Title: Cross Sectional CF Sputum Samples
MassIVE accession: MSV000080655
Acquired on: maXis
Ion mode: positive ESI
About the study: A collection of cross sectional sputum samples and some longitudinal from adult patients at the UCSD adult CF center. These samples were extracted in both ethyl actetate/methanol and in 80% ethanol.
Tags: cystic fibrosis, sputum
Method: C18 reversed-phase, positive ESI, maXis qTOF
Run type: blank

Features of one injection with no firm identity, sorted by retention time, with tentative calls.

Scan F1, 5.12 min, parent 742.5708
63.9322  8
124.9702  6
129.0757  6
130.0353  6
146.9575  10
173.9056  5
183.8095  6
184.0500  100
185.0564  7
194.9802  7
264.2592  7
265.1357  5
388.0437  6
435.0277  8
479.7930  6
492.5658  6
507.6719  6
522.1653  6
605.5511  14
642.3787  6
683.5009  6 "C37H73NaO7P+ (C3H9N lost)"
712.3463  6
Interpretation: Best ion formula, uncertain: C40H82NNaO7P+. This ion alone may not settle the call. (p = 0.76)

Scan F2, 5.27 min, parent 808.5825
98.9490  9
124.9714  7
144.0600  7
150.8539  9
184.0509  100
185.1381  8
189.9629  8
207.9776  7
262.2431  8
317.1364  8
327.1233  7
475.9211  7
548.4864  7
603.5368  10 "C39H71O4+"
604.5303  7
625.5123  10
715.6981  8
749.5024  15
750.5179  7
754.5347  10
755.5483  7
765.6592  8
Interpretation: A weak lead: PC O-36:3;O, C44H84NO8P, [M+Na]+. (p = 0.58)

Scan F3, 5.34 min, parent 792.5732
110.0713  13
111.0457  11
117.0571  11
129.0328  11 "C9H5O+"
162.9737  13 "C3HNO7+•"
172.9971  10
182.0509  10
184.0510  100
186.0582  18
197.2048  11
291.1905  11
332.0173  10
374.8087  11
532.0192  11
603.5275  16
605.5464  65 "C39H73O4+ (C3H10NO6P lost)"
606.5571  28 "C35H77NO4P+ (C7H6O6 lost)"
607.5526  19
608.5593  11 "C38H74NO4+ (C4H9O6P lost)"
653.5215  10
788.6224  13
792.5789  14 "C42H83NO10P+ (precursor)"
Interpretation: Best ion formula, uncertain: C42H83NO10P+. (p = 0.61)

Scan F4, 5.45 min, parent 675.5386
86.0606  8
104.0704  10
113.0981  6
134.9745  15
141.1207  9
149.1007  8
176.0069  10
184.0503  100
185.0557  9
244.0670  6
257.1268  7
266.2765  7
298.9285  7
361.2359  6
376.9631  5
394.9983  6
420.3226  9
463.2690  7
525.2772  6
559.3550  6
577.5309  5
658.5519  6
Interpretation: No confident formula. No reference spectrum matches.

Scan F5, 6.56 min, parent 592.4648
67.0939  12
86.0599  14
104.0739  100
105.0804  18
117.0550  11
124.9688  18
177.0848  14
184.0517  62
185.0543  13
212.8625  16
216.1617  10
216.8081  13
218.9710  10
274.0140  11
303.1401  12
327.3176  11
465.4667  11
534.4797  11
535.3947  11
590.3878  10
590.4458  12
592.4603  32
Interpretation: No confident formula. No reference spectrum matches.

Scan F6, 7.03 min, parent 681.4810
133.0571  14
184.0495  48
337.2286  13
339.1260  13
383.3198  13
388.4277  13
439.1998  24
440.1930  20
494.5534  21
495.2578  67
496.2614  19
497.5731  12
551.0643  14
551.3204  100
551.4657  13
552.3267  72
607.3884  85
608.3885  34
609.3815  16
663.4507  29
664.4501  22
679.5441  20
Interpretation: Best ion formula, uncertain: C42H67NO4P+. What was isolated is the M+1 isotope of that ion.

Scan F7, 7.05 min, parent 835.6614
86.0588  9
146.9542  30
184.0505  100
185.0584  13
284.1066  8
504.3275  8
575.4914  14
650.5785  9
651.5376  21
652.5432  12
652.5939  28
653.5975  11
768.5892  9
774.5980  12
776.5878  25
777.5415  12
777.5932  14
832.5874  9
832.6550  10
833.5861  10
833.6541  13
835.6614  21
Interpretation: Neutral losses: C3H9N to 776.5878. No confident formula. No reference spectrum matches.

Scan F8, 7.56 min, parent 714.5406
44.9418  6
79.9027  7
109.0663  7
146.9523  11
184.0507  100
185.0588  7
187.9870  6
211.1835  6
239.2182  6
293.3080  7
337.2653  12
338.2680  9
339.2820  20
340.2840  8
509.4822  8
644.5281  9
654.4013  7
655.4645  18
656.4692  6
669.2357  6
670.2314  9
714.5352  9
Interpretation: Neutral losses: C3H9N to 655.4645. No confident formula. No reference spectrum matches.
